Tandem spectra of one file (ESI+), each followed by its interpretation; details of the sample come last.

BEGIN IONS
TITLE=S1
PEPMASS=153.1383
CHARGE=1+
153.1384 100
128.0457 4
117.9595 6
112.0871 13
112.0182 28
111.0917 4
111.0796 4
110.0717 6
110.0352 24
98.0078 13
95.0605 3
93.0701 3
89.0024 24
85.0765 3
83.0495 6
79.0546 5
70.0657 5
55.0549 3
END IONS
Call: Ion formula probably C9H17N2+. Possibly formed in the source. RT = 3.5 min

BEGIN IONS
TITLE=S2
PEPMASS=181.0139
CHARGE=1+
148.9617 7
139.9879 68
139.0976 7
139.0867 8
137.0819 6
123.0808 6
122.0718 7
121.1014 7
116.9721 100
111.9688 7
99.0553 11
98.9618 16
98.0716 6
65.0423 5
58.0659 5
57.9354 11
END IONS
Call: Reads as inorganic or metal-containing ion. RT = 3.6 min

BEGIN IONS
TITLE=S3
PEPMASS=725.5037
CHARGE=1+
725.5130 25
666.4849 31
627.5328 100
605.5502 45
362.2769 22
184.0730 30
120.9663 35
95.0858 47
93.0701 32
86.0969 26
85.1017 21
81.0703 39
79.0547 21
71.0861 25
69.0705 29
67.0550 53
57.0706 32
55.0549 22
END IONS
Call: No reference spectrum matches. No confident formula. Fragments with one fitting formula: 95.0858 C7H11+, 93.0701 C7H9+, 86.0969 C5H12N+, 81.0703 C6H9+, 71.0861 C5H11+, 69.0705 C5H9+, 67.0550 C5H7+, 57.0706 C4H9+. RT = 3.6 min

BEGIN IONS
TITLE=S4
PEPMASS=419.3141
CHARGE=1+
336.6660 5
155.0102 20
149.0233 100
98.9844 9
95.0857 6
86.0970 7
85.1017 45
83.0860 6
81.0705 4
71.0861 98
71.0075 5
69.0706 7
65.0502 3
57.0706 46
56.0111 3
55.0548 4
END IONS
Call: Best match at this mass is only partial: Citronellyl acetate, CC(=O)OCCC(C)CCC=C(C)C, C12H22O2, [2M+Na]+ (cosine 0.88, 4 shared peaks). Tentative formulas, best first: C26H43O4+, score 0.90. Fragments with one fitting formula: 95.0857 C7H11+, 85.1017 C6H13+, 83.0860 C6H11+, 71.0861 C5H11+, 69.0706 C5H9+, 57.0706 C4H9+. RT = 3.6 min

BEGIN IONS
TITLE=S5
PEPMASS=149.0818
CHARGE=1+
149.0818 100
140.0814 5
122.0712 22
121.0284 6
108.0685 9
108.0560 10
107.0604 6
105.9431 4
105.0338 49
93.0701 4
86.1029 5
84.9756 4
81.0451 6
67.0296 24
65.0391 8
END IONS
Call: Ion C7H9N4+, likely [M+H]+ of C7H8N4; structure open. RT = 3.7 min.
Ranked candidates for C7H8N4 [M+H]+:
- 5,7-dimethyl-[1,2,4]triazolo[1,5-a]pyrimidine, Cc1cc(C)n2ncnc2n1, p=0.08
- 5,7-Dimethyl-[1,2,4]triazolo[4,3-a]pyrimidine, Cc1cc(C)n2cnnc2n1, p=0.03
- other, p=0.89

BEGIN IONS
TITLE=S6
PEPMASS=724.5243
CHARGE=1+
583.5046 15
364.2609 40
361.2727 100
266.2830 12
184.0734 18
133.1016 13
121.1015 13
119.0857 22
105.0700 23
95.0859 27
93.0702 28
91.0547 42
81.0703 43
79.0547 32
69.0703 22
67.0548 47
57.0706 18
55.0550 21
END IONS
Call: Fragment formulas: 81.0703 C6H9+, 67.0548 C5H7+. Composition C41H75NO7P+; not identified further. RT = 3.8 min

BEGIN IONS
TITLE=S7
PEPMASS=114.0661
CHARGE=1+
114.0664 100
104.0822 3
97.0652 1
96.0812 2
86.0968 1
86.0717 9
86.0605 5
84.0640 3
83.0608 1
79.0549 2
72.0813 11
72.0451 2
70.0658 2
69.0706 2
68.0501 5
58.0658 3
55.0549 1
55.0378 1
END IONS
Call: Ion formula probably C4H8N3O+. The call may need more than this one scan. RT = 3.8 min

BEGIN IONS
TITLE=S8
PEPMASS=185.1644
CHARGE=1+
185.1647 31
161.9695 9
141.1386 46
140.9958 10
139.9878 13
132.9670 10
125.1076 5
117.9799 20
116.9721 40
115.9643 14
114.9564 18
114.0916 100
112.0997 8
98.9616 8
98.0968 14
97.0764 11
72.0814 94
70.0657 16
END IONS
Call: Assigned ions: 141.1386 C8H17N2+, 114.0916 C6H12NO+, 72.0814 C4H10N+. Ion formula probably C10H21N2O+. RT = 3.9 min

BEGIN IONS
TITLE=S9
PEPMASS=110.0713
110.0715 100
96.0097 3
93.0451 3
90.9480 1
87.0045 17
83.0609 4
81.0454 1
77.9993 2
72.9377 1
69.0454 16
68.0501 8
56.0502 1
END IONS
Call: Composition C5H8N3+; not identified further. RT = 4.0 min

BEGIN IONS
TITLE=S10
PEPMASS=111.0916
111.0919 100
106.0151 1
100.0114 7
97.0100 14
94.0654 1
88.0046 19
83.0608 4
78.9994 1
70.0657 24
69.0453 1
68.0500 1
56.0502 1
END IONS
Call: Composition C6H11N2+; not identified further. RT = 4.0 min

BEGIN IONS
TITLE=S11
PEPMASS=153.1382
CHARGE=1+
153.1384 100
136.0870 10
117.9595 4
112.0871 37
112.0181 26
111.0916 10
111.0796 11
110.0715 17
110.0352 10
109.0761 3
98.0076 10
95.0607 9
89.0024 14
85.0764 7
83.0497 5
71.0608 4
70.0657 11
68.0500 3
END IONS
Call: Ion formula probably C9H17N2+. Possibly formed in the source. RT = 4.1 min

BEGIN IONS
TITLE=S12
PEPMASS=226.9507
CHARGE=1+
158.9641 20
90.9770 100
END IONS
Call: Reads as inorganic or metal-containing ion. RT = 4.1 min

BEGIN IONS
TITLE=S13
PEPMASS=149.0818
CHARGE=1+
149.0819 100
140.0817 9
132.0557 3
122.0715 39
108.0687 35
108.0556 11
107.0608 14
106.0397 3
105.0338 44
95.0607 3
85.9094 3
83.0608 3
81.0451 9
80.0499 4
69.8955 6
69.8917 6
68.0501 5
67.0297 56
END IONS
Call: Ion C7H9N4+, likely [M+H]+ of C7H8N4; structure open. RT = 4.1 min.
Ranked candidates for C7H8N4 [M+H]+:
- (4,6-Dimethylpyrimidin-2-yl)cyanamide, Cc1cc(C)nc(NC#N)n1, p=0.17
- (2,6-dimethylpyrimidin-4-yl)cyanamide, Cc1cc(NC#N)nc(C)n1, p=0.10
- 5,7-dimethyl-[1,2,4]triazolo[1,5-a]pyrimidine, Cc1cc(C)n2ncnc2n1, p=0.06
- other, p=0.67

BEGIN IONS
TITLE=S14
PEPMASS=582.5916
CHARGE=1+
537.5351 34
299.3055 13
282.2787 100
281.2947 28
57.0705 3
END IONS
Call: Ion formula probably C36H76N3O2+. RT = 4.1 min

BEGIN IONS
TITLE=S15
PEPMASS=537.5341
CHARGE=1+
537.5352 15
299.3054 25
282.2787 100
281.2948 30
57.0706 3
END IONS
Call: Likely N-[2-(hexadecanoylamino)ethyl]hexadecanamide, CCCCCCCCCCCCCCCC(=O)NCCNC(=O)CCCCCCCCCCCCCCC or a close isomer (C34H68N2O2, [M+H]+). RT = 4.1 min.
Ranked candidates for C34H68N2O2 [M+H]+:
- N-[2-(hexadecanoylamino)ethyl]hexadecanamide, CCCCCCCCCCCCCCCC(=O)NCCNC(=O)CCCCCCCCCCCCCCC, p=0.73
- 2-hexyl-N-[2-(2-hexyldecanoylamino)ethyl]decanamide, CCCCCCCCC(CCCCCC)C(=O)NCCNC(=O)C(CCCCCC)CCCCCCCC, p=0.04
- other, p=0.23

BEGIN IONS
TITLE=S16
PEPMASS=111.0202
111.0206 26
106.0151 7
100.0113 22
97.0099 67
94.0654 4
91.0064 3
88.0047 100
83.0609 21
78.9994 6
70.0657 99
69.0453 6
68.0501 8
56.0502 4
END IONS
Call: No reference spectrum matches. No confident formula. RT = 4.2 min

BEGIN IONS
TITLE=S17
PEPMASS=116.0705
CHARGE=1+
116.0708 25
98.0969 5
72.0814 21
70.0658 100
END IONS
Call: [M+H]+ of C5H9NO2, probably Proline, O=C(O)C1CCCN1. RT = 4.2 min.
Ranked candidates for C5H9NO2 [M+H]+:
- Proline, O=C(O)C1CCCN1, p=0.80
- other, p=0.20

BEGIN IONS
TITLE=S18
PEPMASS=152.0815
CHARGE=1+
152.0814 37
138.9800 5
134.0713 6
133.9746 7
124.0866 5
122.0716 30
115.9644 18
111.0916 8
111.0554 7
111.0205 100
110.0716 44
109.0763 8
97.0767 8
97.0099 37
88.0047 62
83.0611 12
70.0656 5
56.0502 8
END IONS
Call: Ion formula probably C7H10N3O+. The call may need more than this one scan. RT = 4.2 min

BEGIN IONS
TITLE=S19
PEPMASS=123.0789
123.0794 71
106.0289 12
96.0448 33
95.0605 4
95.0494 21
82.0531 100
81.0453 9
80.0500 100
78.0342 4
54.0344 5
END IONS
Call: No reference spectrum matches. No confident formula. Fragments with one fitting formula: 95.0494 C6H7O+, 81.0453 C4H5N2+, 80.0500 C5H6N+, 54.0344 C3H4N+. RT = 4.2 min

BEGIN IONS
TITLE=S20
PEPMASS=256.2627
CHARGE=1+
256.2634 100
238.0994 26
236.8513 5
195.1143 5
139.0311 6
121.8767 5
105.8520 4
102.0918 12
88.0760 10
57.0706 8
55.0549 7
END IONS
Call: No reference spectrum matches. No confident formula. Fragments with one fitting formula: 102.0918 C5H12NO+, 88.0760 C4H10NO+, 57.0706 C4H9+, 55.0549 C4H7+. RT = 4.2 min

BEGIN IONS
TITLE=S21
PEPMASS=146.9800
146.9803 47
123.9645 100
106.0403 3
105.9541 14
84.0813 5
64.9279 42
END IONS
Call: Reads as magnesium adduct ion (MgC2H4N2O2Cl+). RT = 4.3 min

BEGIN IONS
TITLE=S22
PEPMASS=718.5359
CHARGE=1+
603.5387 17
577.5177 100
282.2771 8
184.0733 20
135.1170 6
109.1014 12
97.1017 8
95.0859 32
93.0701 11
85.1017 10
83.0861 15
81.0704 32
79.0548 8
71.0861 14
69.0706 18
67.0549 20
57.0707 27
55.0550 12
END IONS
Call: Peaks explained: 95.0859 C7H11+, 81.0704 C6H9+, 67.0549 C5H7+, 57.0707 C4H9+. Composition C39H77NO8P+; not identified further. RT = 4.3 min

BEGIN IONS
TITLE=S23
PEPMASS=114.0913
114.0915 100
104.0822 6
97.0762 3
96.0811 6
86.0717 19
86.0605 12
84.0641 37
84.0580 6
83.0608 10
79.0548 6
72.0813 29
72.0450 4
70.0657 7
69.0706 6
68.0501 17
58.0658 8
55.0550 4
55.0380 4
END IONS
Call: Composition C6H12NO+; not identified further. RT = 4.3 min

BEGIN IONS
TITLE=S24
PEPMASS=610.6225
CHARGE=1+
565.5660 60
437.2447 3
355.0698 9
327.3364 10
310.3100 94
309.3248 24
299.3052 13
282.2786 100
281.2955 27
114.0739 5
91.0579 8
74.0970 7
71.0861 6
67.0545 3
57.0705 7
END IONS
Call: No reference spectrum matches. No confident formula. Losses from the precursor: C2H7N to 565.5660. Fragments with one fitting formula: 74.0970 C4H12N+, 71.0861 C5H11+, 57.0705 C4H9+. RT = 4.4 min

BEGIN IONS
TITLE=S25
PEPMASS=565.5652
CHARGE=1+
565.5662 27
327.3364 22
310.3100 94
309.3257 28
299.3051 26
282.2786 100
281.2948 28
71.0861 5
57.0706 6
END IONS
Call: Assigned ions: 310.3100 C20H40NO+, 281.2948 C18H37N2+, 71.0861 C5H11+, 57.0706 C4H9+. Composition C36H73N2O2+; not identified further. RT = 4.4 min

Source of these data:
Acquired on: Q Exactive Plus
Method: positive mode, C8 column, Q Exactive Plus
Run type: pooled QC
Study: Leishmania-8-13-2020-Hamster-liver-gut-spleen-negative
